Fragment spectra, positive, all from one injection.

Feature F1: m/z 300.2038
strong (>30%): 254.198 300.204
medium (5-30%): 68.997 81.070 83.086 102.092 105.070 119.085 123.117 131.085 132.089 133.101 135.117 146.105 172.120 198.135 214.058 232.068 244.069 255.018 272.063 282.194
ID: Best ion formula, uncertain: C20H27O2+. What was isolated is the M+1 isotope of that ion. Eluted at 179 s.

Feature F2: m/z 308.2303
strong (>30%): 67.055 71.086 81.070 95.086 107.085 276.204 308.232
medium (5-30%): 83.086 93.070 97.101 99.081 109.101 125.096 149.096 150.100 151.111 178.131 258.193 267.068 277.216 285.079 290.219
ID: Ion formula C19H31O3+; adduct and structure open. What was isolated is the M+1 isotope of that ion. Estimated probability 0.95. Eluted at 345 s.

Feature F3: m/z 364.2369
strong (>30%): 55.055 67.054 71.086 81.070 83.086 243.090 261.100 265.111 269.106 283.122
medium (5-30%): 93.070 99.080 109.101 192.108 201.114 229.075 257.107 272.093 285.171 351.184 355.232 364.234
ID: Fragments with one fitting formula: 109.101 C8H13+, 99.080 C6H11O+, 93.070 C7H9+, 83.086 C6H11+, 81.070 C6H9+, 71.086 C5H11+, 67.054 C5H7+, 55.055 C4H7+. Eluted at 308 s.

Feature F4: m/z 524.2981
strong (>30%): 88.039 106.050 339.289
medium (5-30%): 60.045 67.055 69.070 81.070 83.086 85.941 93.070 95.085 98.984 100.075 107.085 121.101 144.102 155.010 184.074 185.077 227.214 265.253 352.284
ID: Probably LPS 18:1, C24H46NO9P, as [M+H]+. Estimated probability 0.88. Eluted at 379 s.
Fragment ions: 60.045 = C2H6NO+; 67.055 = C5H7+; 69.070 = C5H9+; 81.070 = C6H9+; 83.086 = C6H11+; 88.039 = C3H6NO2+; 93.070 = C7H9+; 95.085 = C7H11+; 98.984 = H4O4P+; 100.075 = C5H10NO+; 106.050 = C3H8NO3+; 107.085 = C8H11+; 144.102 = C7H14NO2+; 155.010 = C3H8O5P+; 184.074 = C5H15NO4P+; 265.253 = C18H33O+; 339.289 = C21H39O3+ (C3H8NO6P lost); 352.284 = C21H38NO3+ (C3H9O6P lost)

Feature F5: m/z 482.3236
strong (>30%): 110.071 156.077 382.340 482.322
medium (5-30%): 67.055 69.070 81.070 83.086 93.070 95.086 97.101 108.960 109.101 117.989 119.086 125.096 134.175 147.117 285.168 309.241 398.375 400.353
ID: Fragments with one fitting formula: 156.077 C6H10N3O2+, 147.117 C11H15+, 125.096 C8H13O+, 119.086 C9H11+, 110.071 C5H8N3+, 109.101 C8H13+, 97.101 C7H13+, 95.086 C7H11+, 93.070 C7H9+, 83.086 C6H11+, 81.070 C6H9+, 69.070 C5H9+, 67.055 C5H7+. Commonly read as 110.071 (histidine immonium), though other structures fit. Eluted at 258 s.

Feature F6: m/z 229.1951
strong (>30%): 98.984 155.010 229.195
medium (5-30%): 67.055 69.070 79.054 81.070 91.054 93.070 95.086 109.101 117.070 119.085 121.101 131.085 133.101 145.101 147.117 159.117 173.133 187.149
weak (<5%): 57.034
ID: Ion formula C17H25+; adduct and structure open. Estimated probability 1.00. Eluted at 373 s.
Fragment ions: 67.055 = C5H7+ (C12H18 lost); 69.070 = C5H9+ (C12H16 lost); 79.054 = C6H7+ (C11H18 lost); 81.070 = C6H9+ (C11H16 lost); 91.054 = C7H7+ (C10H18 lost); 93.070 = C7H9+ (C10H16 lost); 95.086 = C7H11+ (C10H14 lost); 109.101 = C8H13+ (C9H12 lost); 117.070 = C9H9+ (C8H16 lost); 119.085 = C9H11+ (C8H14 lost); 131.085 = C10H11+ (C7H14 lost); 133.101 = C10H13+ (C7H12 lost); 145.101 = C11H13+ (C6H12 lost); 147.117 = C11H15+ (C6H10 lost); 159.117 = C12H15+ (C5H10 lost); 173.133 = C13H17+ (C4H8 lost); 187.149 = C14H19+ (C3H6 lost); 229.195 = C17H25+ (precursor)

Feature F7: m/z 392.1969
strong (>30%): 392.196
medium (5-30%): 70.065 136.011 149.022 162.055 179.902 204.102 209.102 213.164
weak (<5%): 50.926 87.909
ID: Best ion formula, uncertain: C23H26N3O3+. Estimated probability 0.82. Eluted at 182 s.
Fragment ions: 70.065 = C4H8N+; 162.055 = C9H8NO2+; 204.102 = C12H14NO2+ (C11H12N2O lost); 213.164 = C16H21+ (C7H5N3O3 lost); 392.196 = C23H26N3O3+ (precursor)

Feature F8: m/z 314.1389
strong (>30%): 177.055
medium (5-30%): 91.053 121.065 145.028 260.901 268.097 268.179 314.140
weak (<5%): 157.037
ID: Likely feruloyltyramine, COc1cc(C=CC(=O)NCCc2ccc(O)cc2)ccc1O (C18H19NO4, [M+H]+). Estimated probability 0.89. Eluted at 212 s.
Structure candidates for C18H19NO4 [M+H]+, most likely first: feruloyltyramine, COc1cc(C=CC(=O)NCCc2ccc(O)cc2)ccc1O, p=0.89; not listed, p=0.11
Fragment ions: 91.053 = C7H7+ benzyl/tropylium; 121.065 = C8H9O+ (piece *CCc1ccc(O)cc1); 145.028 = C9H5O2+ (C9H15NO2 lost); 177.055 = C10H9O3+ feruloyl acylium; 268.097 = C16H14NO3+ (C2H6O lost); 314.140 = C18H20NO4+ (precursor)

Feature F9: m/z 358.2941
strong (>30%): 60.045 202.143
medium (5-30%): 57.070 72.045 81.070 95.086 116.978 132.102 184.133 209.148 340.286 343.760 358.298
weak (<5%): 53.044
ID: Tentative formulas, best first: C20H40NO4+ (71% of fragment height). Top candidate: [M+H]+ of C20H39NO4. Assuming C20H40NO4+: fragments: 202.143 C10H20NO3+, 184.133 C10H18NO2+, 132.102 C6H14NO2+, 95.086 C7H11+, 81.070 C6H9+, 72.045 C3H6NO+, 60.045 C2H6NO+, 57.070 C4H9+. Eluted at 283 s.

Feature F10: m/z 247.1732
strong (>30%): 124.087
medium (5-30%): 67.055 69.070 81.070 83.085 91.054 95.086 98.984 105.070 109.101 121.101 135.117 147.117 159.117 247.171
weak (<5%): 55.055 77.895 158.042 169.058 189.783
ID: Fragments with one fitting formula: 83.085 C6H11+, 69.070 C5H9+. Eluted at 271 s.

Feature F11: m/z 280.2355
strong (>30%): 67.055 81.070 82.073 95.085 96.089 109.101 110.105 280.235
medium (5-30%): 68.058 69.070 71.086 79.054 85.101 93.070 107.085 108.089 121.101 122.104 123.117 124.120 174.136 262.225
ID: Ion formula C18H31O2+; adduct and structure open. Likely class: Fatty Acyls. What was isolated is the M+1 isotope of that ion. Estimated probability 0.98. Eluted at 311 s.

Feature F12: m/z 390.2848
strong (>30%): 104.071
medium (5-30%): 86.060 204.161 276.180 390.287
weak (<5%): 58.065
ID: Best ion formula, uncertain: C20H40NO6+. This ion alone may not settle the call. Estimated probability 0.69. Eluted at 232 s.
Fragment ions: 86.060 = C4H8NO+; 104.071 = C4H10NO2+; 276.180 = C13H26NO5+ (C7H14O lost); 390.287 = C20H40NO6+ (precursor)

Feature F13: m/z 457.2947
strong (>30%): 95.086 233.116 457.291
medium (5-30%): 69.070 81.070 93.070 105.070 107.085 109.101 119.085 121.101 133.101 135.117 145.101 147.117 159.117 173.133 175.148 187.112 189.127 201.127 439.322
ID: Fragments with one fitting formula: 173.133 C13H17+, 159.117 C12H15+, 147.117 C11H15+, 145.101 C11H13+, 135.117 C10H15+, 133.101 C10H13+, 119.085 C9H11+, 109.101 C8H13+, 107.085 C8H11+, 105.070 C8H9+, 95.086 C7H11+, 93.070 C7H9+, 81.070 C6H9+, 69.070 C5H9+. Eluted at 298 s.

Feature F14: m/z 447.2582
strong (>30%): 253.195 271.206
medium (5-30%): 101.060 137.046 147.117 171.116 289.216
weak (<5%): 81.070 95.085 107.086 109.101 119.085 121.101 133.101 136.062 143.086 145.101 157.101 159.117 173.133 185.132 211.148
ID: Best ion formula, uncertain: C22H39O9+. This ion alone may not settle the call. Estimated probability 0.71. Eluted at 289 s.
Fragment ions: 101.060 = C5H9O2+; 147.117 = C11H15+; 171.116 = C13H15+; 173.133 = C13H17+; 253.195 = C19H25+ (C3H14O9 lost); 271.206 = C19H27O+ (C3H12O8 lost); 289.216 = C19H29O2+ (C3H10O7 lost)

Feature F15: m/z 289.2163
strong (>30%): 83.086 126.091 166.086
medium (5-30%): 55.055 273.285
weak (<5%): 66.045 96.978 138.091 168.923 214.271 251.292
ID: Best ion formula, uncertain: C19H29O2+. Some main peaks are unassigned, so the spectrum may be mixed. Eluted at 198 s.

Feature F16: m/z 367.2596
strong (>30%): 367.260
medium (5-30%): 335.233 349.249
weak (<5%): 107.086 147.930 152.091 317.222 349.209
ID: C20H35N2O4+; most likely C20H34N2O4 as [M+H]+. No structure assigned. Estimated probability 0.72. Eluted at 248 s.
Structure candidates for C20H34N2O4 [M+H]+, most likely first: CCCCCCC1CCC2(NC(=O)NC2=O)C1CCCCCCC(=O)O, p=0.23; COC(=O)C=CCCCCC1CNC(=O)N1CCC(O)C1CCCCC1, p=0.03; not listed, p=0.74
Fragment ions: 107.086 = C8H11+; 152.091 = C5H14NO4+; 317.222 = C19H29N2O2+ (CH6O2 lost); 335.233 = C19H31N2O3+ (CH4O lost); 349.249 = C20H33N2O3+ (H2O lost); 367.260 = C20H35N2O4+ (precursor)

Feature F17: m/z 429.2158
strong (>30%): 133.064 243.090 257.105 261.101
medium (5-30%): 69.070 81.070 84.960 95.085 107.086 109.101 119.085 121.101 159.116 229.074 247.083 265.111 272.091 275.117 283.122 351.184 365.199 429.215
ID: Losses from the precursor: CH2O2 + H2O to 365.199. Fragments with one fitting formula: 159.116 C12H15+, 133.064 C9H9O+, 119.085 C9H11+, 109.101 C8H13+, 107.086 C8H11+, 95.085 C7H11+, 81.070 C6H9+, 69.070 C5H9+. Eluted at 312 s.

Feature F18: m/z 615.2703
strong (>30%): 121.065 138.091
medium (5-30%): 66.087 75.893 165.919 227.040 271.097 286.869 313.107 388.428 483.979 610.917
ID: Fragments with one fitting formula: 138.091 C8H12NO+, 121.065 C8H9O+. Tentative formulas, best first: C35H39N2O8+ (52% of fragment height). Eluted at 243 s.

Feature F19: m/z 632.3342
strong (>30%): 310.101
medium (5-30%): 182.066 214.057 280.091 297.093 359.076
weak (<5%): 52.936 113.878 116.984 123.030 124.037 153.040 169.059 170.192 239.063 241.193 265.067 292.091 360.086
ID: No confident match or formula. Eluted at 389 s.

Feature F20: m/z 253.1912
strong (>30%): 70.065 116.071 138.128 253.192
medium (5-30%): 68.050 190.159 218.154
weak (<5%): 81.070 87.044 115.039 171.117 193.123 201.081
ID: Best ion formula, uncertain: C14H25N2O2+. Likely class: Carboxylic acids and derivatives. Estimated probability 0.74. Eluted at 236 s.
Fragment ions: 68.050 = C4H6N+ (C10H19NO2 lost); 70.065 = C4H8N+ (C10H17NO2 lost); 87.044 = C4H7O2+ (C10H18N2 lost); 116.071 = C5H10NO2+ (C9H15N lost); 138.128 = C9H16N+ (C5H9NO2 lost); 171.117 = C13H15+ (CH10N2O2 lost); 190.159 = C13H20N+ (CH5NO2 lost); 193.123 = C12H17O2+ (C2H8N2 lost); 218.154 = C14H20NO+ (H2O + NH3 lost); 253.192 = C14H25N2O2+ (precursor)

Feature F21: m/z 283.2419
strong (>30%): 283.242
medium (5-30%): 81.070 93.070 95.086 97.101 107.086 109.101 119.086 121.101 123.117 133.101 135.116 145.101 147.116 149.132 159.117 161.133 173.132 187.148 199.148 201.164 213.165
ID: Fragments with one fitting formula: 173.132 C13H17+, 161.133 C12H17+, 159.117 C12H15+, 149.132 C11H17+, 147.116 C11H15+, 145.101 C11H13+, 133.101 C10H13+, 123.117 C9H15+, 119.086 C9H11+, 109.101 C8H13+, 107.086 C8H11+, 97.101 C7H13+, 95.086 C7H11+, 93.070 C7H9+, 81.070 C6H9+. Eluted at 336 s.

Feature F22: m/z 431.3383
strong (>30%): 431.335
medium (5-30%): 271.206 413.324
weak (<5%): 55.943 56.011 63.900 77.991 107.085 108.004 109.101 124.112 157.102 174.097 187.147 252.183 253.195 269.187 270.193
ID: Fragments with one fitting formula: 124.112 C8H14N+, 109.101 C8H13+, 107.085 C8H11+. Eluted at 253 s.

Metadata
Source given for the study: environmental samples
MS platform: Q Exactive
Method: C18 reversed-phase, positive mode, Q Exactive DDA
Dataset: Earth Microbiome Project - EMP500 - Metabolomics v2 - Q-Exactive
